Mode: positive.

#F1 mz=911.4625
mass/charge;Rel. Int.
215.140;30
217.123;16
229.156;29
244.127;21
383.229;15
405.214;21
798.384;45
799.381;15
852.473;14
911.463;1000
Likely formula C46H64N8O10 ([M+Na]+, ion C46H64N8NaO10+). Another ion of the same compound would help confirm this. tR 5.0 min.
Assigned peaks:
  215.140 C13H20NaO+
  217.123 C14H17O2+
  911.463 C46H64N8NaO10+ (precursor)

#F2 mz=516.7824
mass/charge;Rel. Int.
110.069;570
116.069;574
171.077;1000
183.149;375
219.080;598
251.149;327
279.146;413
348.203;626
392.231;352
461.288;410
Fragments with one fitting formula: 116.069 C5H10NO2+. tR 5.1 min.

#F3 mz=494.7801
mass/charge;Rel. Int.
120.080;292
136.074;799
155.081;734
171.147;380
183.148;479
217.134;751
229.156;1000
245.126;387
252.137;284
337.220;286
Fragments with one fitting formula: 120.080 C8H10N+. Commonly read as 120.080 (phenylalanine immonium), though other structures fit. tR 5.1 min.

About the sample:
Organism: Staphylococcus aureus
Mass spectrometer: impact
Medium: CA-MHB
Method: positive polarity, MS2
Time: 1.50 h
Strain: D712
Project: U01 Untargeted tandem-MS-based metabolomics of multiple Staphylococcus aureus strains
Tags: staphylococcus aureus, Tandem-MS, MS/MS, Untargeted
